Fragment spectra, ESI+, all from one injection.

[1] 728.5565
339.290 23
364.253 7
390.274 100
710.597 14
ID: Tentatively the lipid PE O-36:3 (C41H78NO7P, [M+H]+). Elutes at 49.0 min.
Fragment ions: m/z 339.290 C21H39O3+; m/z 390.274 C20H41NO4P+

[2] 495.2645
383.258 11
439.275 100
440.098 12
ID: Likely formula C30H39O4P ([M+H]+, ion C30H40O4P+). Likely class: Organic phosphoric acids and derivatives. A better scan would help confirm this. Elutes at 47.3 min.
Possible structures for C30H39O4P [M+H]+ (probability): tris(4-tert-butylphenyl) phosphate, CC(C)(C)c1ccc(OP(=O)(Oc2ccc(C(C)(C)C)cc2)Oc2ccc(C(C)(C)C)cc2)cc1 (48%); Tris(tert-butylphenyl) phosphate, CC(C)(C)c1ccccc1OP(=O)(Oc1ccccc1C(C)(C)C)Oc1ccccc1C(C)(C)C (8%); tris[4-(2-methylpropyl)phenyl] phosphate, CC(C)Cc1ccc(OP(=O)(Oc2ccc(CC(C)C)cc2)Oc2ccc(CC(C)C)cc2)cc1 (5%); none of these (39%)

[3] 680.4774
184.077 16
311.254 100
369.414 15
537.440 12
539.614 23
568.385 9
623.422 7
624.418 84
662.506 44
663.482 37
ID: Ion formula probably C42H67NO4P+. Another ion of the same compound would help confirm this. Elutes at 50.2 min.

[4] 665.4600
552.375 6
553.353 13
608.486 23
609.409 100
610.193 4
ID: Ion formula probably C42H64O4P+. What was isolated is the M+2 isotope of that ion. Elutes at 48.1 min.

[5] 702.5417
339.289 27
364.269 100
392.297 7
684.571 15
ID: Ion formula probably C39H77NO7P+. Elutes at 49.8 min.

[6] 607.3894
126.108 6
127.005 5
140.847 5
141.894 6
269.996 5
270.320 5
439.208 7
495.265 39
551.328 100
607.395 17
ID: Ion formula probably C38H56O4P+. Elutes at 49.8 min.
Fragment ions: m/z 495.265 C30H40O4P+; m/z 551.328 C34H48O4P+ (C4H8 lost); m/z 607.395 C38H56O4P+ precursor
Possible structures for C38H55O4P [M+H]+ (probability): (2-tert-butylphenyl) bis(2,4-ditert-butylphenyl) phosphate, CC(C)(C)c1ccc(OP(=O)(Oc2ccccc2C(C)(C)C)Oc2ccc(C(C)(C)C)cc2C(C)(C)C)c(C(C)(C)C)c1 (27%); none of these (73%)

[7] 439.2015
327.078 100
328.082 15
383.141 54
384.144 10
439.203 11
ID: Likely formula C26H31O4P ([M+H]+, ion C26H32O4P+). Elutes at 47.5 min.
Fragment ions: m/z 327.078 C18H16O4P+; m/z 383.141 C22H24O4P+ (C4H8 lost); m/z 439.203 C26H32O4P+ precursor
Possible structures for C26H31O4P [M+H]+ (probability): bis(4-tert-butylphenyl) phenyl phosphate, CC(C)(C)c1ccc(OP(=O)(Oc2ccccc2)Oc2ccc(C(C)(C)C)cc2)cc1 (30%); bis(2-tert-butylphenyl) phenyl phosphate, CC(C)(C)c1ccccc1OP(=O)(Oc1ccccc1)Oc1ccccc1C(C)(C)C (12%); (2,4-ditert-butylphenyl) diphenyl phosphate, CC(C)(C)c1ccc(OP(=O)(Oc2ccccc2)Oc2ccccc2)c(C(C)(C)C)c1 (3%); none of these (55%)

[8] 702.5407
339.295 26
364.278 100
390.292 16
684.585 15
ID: Ion formula probably C39H77NO7P+. A better scan would help confirm this. Elutes at 47.8 min.

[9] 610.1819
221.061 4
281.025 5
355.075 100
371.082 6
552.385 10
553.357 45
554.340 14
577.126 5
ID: Likely siloxane background ion. A better scan would help confirm this. Elutes at 47.2 min.

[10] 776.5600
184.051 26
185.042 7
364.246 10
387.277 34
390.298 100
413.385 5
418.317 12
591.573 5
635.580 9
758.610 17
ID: Ion formula probably C45H79NO7P+. A better scan would help confirm this. Elutes at 45.6 min.

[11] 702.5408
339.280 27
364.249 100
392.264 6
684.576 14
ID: The ion is C39H77NO7P+. Likely class: Glycerophospholipids. A better scan would help confirm this. Elutes at 48.8 min.
Fragment ions: m/z 364.249 C21H34NO4+

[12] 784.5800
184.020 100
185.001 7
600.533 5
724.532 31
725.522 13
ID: Ion formula probably C44H83NO8P+. A better scan would help confirm this. Elutes at 45.3 min.

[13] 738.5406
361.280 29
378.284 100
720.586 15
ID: Ion formula probably C42H77NO7P+. Elutes at 45.8 min.

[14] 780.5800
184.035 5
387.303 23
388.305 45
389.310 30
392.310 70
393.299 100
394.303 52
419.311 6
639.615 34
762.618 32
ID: Ion formula probably C45H81NO7P+. What was isolated is the M+2 isotope of that ion. Elutes at 49.1 min.

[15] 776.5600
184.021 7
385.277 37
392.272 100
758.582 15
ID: Ion formula probably C45H79NO7P+. Elutes at 48.6 min.
Fragment ions: m/z 385.277 C28H35N+•

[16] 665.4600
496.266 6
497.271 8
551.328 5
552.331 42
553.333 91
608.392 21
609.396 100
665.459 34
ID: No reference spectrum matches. Candidate ion formulas, none certain: C38H65O9+ 0.57. The first would be C38H64O9 as [M+H]+. Under C38H65O9+: main product ions: 609.396 C34H57O9+, 553.333 C30H49O9+, 497.271 C26H41O9+. Precursor loses C4H8 to 609.396. Elutes at 50.1 min.

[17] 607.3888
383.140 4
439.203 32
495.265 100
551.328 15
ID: Likely formula C38H55O4P ([M+H]+, ion C38H56O4P+). Likely class: Organic phosphoric acids and derivatives. Elutes at 48.1 min.
Fragment ions: m/z 383.140 C22H24O4P+; m/z 439.203 C26H32O4P+; m/z 495.265 C30H40O4P+; m/z 551.328 C34H48O4P+ (C4H8 lost)
Possible structures for C38H55O4P [M+H]+ (probability): CC(C)(C)c1ccc(OP(=O)(Oc2ccc(C(C)(C)C)cc2C(C)(C)C)Oc2ccc(C(C)(C)C)cc2C(C)(C)C)cc1 (in silico) (16%); (2-tert-butylphenyl) bis(2,4-ditert-butylphenyl) phosphate, CC(C)(C)c1ccc(OP(=O)(Oc2ccccc2C(C)(C)C)Oc2ccc(C(C)(C)C)cc2C(C)(C)C)c(C(C)(C)C)c1 (4%); none of these (80%)

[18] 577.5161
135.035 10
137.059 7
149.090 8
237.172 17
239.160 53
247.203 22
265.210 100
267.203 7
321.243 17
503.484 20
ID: Ion formula probably C37H69O4+. A better scan would help confirm this. Elutes at 45.3 min.

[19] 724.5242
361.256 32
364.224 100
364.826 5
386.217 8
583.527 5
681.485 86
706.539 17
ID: Likely formula C39H76NO7P ([M+Na]+, ion C39H76NNaO7P+). Likely class: Glycerophospholipids. A better scan would help confirm this. Elutes at 48.6 min.
Fragment ions: m/z 681.485 C37H71NaO7P+ (C2H5N lost)

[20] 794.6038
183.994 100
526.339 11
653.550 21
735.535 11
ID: Tentatively the lipid PC 38:3 (C46H86NO8P, [M+H-H2O]+). A better scan would help confirm this. Elutes at 47.8 min.
Fragment ions: m/z 526.339 C29H51O6P+•

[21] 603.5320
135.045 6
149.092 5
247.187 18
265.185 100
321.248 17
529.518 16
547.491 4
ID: Ion formula probably C39H71O4+. A better scan would help confirm this. Some main peaks are unassigned, so the spectrum may be mixed. Elutes at 45.7 min.

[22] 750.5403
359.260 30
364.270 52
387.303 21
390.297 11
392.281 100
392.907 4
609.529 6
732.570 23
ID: Ion formula probably C43H77NO7P+. A better scan would help confirm this. Elutes at 45.3 min.
Fragment ions: m/z 359.260 C26H33N+•

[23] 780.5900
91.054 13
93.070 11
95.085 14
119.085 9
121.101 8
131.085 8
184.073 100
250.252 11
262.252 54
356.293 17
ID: Likely formula C45H82NO7P ([M+H]+, ion C45H83NO7P+). Likely class: Glycerophospholipids. Elutes at 50.2 min.
Fragment ions: m/z 91.054 C7H7+; m/z 93.070 C7H9+; m/z 95.085 C7H11+; m/z 119.085 C9H11+; m/z 121.101 C9H13+; m/z 131.085 C10H11+; m/z 184.073 C5H15NO4P+; m/z 250.252 C17H32N+; m/z 262.252 C18H32N+; m/z 356.293 C24H38NO+

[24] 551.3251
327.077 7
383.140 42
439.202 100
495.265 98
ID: [M+H]+ of C34H47O4P; a weak lead is bis(2,4-ditert-butylphenyl) phenyl phosphate, CC(C)(C)c1ccc(OP(=O)(Oc2ccccc2)Oc2ccc(C(C)(C)C)cc2C(C)(C)C)c(C(C)(C)C)c1 or something close to it. Likely class: Organic phosphoric acids and derivatives. Elutes at 48.2 min.
Fragment ions: m/z 327.077 C18H16O4P+; m/z 383.140 C22H24O4P+; m/z 439.202 C26H32O4P+; m/z 495.265 C30H40O4P+ (C4H8 lost)
Possible structures for C34H47O4P [M+H]+ (probability): bis(2,4-ditert-butylphenyl) phenyl phosphate, CC(C)(C)c1ccc(OP(=O)(Oc2ccccc2)Oc2ccc(C(C)(C)C)cc2C(C)(C)C)c(C(C)(C)C)c1 (34%); none of these (66%)

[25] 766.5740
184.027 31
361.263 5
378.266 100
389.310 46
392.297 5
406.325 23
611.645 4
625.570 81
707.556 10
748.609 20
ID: The ion is C44H81NO7P+. Likely class: Glycerophospholipids. A better scan would help confirm this. Elutes at 50.0 min.

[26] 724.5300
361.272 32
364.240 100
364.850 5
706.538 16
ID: Ion formula probably C41H75NO7P+. A better scan would help confirm this. Elutes at 46.3 min.
Fragment ions: m/z 361.272 C23H37O3+

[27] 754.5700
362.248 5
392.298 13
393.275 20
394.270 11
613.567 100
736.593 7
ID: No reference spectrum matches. Candidate ion formulas, none certain: C43H81NO7P+ 0.38. Elutes at 49.7 min.

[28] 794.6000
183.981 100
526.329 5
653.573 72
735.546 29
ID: Ion formula probably C46H85NO7P+. A better scan would help confirm this. Elutes at 49.3 min.

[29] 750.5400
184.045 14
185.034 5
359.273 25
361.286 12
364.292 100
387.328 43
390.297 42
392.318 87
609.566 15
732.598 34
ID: Ion formula probably C43H77NO7P+. Elutes at 46.4 min.

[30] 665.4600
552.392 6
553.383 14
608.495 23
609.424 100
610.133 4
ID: Tentatively Tris(2,4-di-tert-butylphenyl)phosphate, CC(C)(C)c1ccc(OP(=O)(Oc2ccc(C(C)(C)C)cc2C(C)(C)C)Oc2ccc(C(C)(C)C)cc2C(C)(C)C)c(C(C)(C)C)c1 (C42H63O4P, [M+H]+). What was isolated is the M+2 isotope of that ion. Elutes at 47.0 min.

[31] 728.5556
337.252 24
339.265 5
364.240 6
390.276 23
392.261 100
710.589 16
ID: Ion formula probably C41H79NO7P+. A better scan would help confirm this. Elutes at 50.0 min.
Fragment ions: m/z 337.252 C24H33O+; m/z 339.265 C17H40O4P+

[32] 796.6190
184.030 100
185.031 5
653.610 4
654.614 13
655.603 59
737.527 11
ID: Ion formula probably C46H87NO7P+. A better scan would help confirm this. Elutes at 46.1 min.
Fragment ions: m/z 655.603 C44H79O3+

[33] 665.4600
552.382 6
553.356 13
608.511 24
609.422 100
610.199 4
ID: Tentatively Tris(2,4-di-tert-butylphenyl)phosphate, CC(C)(C)c1ccc(OP(=O)(Oc2ccc(C(C)(C)C)cc2C(C)(C)C)Oc2ccc(C(C)(C)C)cc2C(C)(C)C)c(C(C)(C)C)c1 (C42H63O4P, [M+H]+). What was isolated is the M+2 isotope of that ion. Elutes at 49.2 min.

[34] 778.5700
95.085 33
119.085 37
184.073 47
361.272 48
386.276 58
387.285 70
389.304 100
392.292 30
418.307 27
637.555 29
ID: Ion formula probably C45H81NO7P+. Elutes at 48.5 min.
Fragment ions: m/z 95.085 C7H11+; m/z 119.085 C9H11+; m/z 184.073 C5H15NO4P+; m/z 361.272 C23H37O3+; m/z 389.304 C25H41O3+; m/z 418.307 C22H45NO4P+; m/z 637.555 C43H73O3+

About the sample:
Species: Homo sapiens
MS platform: LTQ Orbitrap Velos
Preparation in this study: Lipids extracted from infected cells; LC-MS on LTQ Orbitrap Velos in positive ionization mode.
Strain: 2B4
Treatment: icSARS-CoV infection
Method: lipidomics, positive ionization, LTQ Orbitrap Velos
Material: cells
Dose: MOI 5
Time: 72 h post-infection
Project: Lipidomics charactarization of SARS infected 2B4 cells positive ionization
